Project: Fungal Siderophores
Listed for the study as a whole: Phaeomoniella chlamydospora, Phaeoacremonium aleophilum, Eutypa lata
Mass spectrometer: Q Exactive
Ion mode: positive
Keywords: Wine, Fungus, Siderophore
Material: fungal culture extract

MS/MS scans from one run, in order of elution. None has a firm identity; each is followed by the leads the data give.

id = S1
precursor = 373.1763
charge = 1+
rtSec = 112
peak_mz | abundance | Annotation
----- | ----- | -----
373.176 | 100 | precursor
214.087 | 13 | C13H12NO2+
210.112 | 8 | C11H16NO3+
187.075 | 15 | C12H11O2+
180.102 | 22 | C10H14NO2+
164.107 | 9 | C10H14NO+
159.081 | 10 | C11H11O+
129.103 | 10 | C6H13N2O+
96.045 | 8 | C5H6NO+
86.097 | 10 | C5H12N+
Result: Tentative composition C20H25N2O5+.

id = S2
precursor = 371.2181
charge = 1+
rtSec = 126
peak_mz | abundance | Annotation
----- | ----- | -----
371.218 | 46 | precursor
353.207 | 30 | C18H29N2O5+
323.197 | 100 | C17H27N2O4+
212.128 | 19 | C11H18NO3+
210.113 | 22 | C11H16NO3+
196.133 | 21 | C11H18NO2+
194.118 | 10 | C11H16NO2+
164.107 | 46 | C10H14NO+
96.044 | 18 | C5H6NO+
86.097 | 12 | C5H12N+
Result: Tentative composition C18H31N2O6+.

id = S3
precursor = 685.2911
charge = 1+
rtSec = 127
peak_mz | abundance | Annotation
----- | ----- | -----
685.292 | 100 | precursor
565.249 | 7 | 
393.175 | 6 | 
376.150 | 6 | 
335.122 | 13 | 
281.111 | 8 | 
263.099 | 5 | 
248.090 | 11 | 
235.069 | 16 | 
151.048 | 8 | C5H8N2NaO2+
Result: Likely formula C28H46N4O14 ([M+Na]+, ion C28H46N4NaO14+). Another ion of the same compound would help confirm this.

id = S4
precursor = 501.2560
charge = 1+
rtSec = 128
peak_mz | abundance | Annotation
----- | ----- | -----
501.256 | 62 | precursor
243.134 | 10 | C11H19N2O4+
131.082 | 9 | C5H11N2O2+
113.060 | 100 | C6H9O2+
95.049 | 20 | C6H7O+
86.060 | 25 | C4H8NO+
85.076 | 10 | C4H9N2+
85.065 | 16 | C5H9O+
70.066 | 7 | C4H8N+
67.055 | 18 | C5H7+
Result: Tentative composition C22H37N4O9+.

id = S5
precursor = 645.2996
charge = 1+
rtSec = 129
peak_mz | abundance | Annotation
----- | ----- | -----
645.298 | 35 | precursor
609.275 | 17 | C28H41N4O11+
130.050 | 23 | C5H8NO3+
113.060 | 100 | C6H9O2+
96.045 | 23 | C5H6NO+
95.049 | 46 | C6H7O+
86.060 | 14 | C4H8NO+
85.065 | 18 | C5H9O+
70.066 | 17 | C4H8N+
67.055 | 34 | C5H7+
Result: Tentative composition C28H45N4O13+.

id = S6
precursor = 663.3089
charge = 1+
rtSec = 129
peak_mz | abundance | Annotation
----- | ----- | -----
663.310 | 23 | precursor
645.298 | 17 | C28H45N4O13+
130.050 | 23 | C5H8NO3+
126.055 | 14 | C6H8NO2+
113.060 | 100 | C6H9O2+
96.045 | 23 | C5H6NO+
95.049 | 45 | C6H7O+
86.060 | 20 | C4H8NO+
85.065 | 23 | C5H9O+
67.055 | 33 | C5H7+
Result: Likely formula C28H46N4O14 ([M+H]+, ion C28H47N4O14+).

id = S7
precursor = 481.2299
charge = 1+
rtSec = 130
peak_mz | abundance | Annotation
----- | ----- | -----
481.229 | 26 | precursor
464.203 | 7 | C22H30N3O8+
240.098 | 14 | C10H14N3O4+
207.077 | 12 | C10H11N2O3+
130.050 | 13 | C5H8NO3+
129.066 | 86 | C5H9N2O2+
113.060 | 100 | C6H9O2+
95.049 | 17 | C6H7O+
85.065 | 15 | C5H9O+
67.055 | 16 | C5H7+
Result: Tentative composition C22H33N4O8+. Another ion of the same compound would help confirm this.

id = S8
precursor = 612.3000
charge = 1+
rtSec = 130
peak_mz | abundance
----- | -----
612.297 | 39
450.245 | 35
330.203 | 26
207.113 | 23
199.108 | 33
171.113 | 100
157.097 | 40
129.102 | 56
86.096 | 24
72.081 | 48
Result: Mass differences fit C6H10O5 to 450.245. Small ions: 86.096 C5H12N+, 72.081 C4H10N+.

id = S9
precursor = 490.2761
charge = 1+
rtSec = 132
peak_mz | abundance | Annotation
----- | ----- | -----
490.278 | 100 | precursor
472.267 | 28 | C22H38N3O8+
454.256 | 49 | C22H36N3O7+
406.234 | 66 | C21H32N3O5+
263.175 | 23 | C15H23N2O2+
230.139 | 41 | C11H20NO4+
216.123 | 47 | C10H18NO4+
198.113 | 20 | C10H16NO3+
150.092 | 20 | C9H12NO+
70.066 | 19 | C4H8N+
Result: Likely formula C22H39N3O9 ([M+H]+, ion C22H40N3O9+). Likely class: Carboxylic acids and derivatives. A better scan would help confirm this.

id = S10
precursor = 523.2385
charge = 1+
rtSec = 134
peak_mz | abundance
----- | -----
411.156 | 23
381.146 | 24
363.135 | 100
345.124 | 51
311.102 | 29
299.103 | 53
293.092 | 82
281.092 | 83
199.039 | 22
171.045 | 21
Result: Not annotated.

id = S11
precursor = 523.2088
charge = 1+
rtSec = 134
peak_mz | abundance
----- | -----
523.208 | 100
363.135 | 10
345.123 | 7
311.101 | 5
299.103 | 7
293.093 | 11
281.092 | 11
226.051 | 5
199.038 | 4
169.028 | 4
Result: Not annotated.

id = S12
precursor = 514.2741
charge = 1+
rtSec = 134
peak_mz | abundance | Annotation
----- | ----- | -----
514.276 | 100 | precursor
496.230 | 9 | 
430.196 | 21 | 
394.231 | 12 | 
352.223 | 8 | 
317.114 | 11 | 
295.164 | 8 | 
256.117 | 7 | 
221.129 | 11 | 
86.097 | 7 | C5H12N+
Result: Likely formula C22H41N3O9 ([M+Na]+, ion C22H41N3NaO9+). Another ion of the same compound would help confirm this.

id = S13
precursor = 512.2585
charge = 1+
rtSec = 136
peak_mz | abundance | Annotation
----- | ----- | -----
512.261 | 100 | precursor
494.247 | 10 | C22H37N3NaO8+
476.241 | 10 | 
428.223 | 32 | C19H35NNaO8+
392.217 | 12 | 
350.205 | 13 | C16H29N3NaO4+
339.172 | 11 | C20H23N2O3+
311.176 | 31 | C19H23N2O2+
230.140 | 11 | C11H20NO4+
164.107 | 11 | C10H14NO+
Result: Likely formula C22H39N3O9 ([M+Na]+, ion C22H39N3NaO9+). A better scan would help confirm this.

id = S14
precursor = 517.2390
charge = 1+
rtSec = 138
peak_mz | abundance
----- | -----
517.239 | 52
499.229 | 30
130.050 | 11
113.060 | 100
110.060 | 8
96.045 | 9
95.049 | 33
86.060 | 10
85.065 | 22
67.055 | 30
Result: Mass differences fit H2O to 499.229. Small ions: 130.050 C5H8NO3+, 86.060 C4H8NO+, 67.055 C5H7+. Formula candidates: C23H37N2O11+ 0.38.

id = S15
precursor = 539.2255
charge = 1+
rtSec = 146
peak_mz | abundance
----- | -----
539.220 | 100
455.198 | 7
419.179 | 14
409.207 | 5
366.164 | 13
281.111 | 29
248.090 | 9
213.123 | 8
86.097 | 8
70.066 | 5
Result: Small ions: 86.097 C5H12N+, 70.066 C4H8N+.
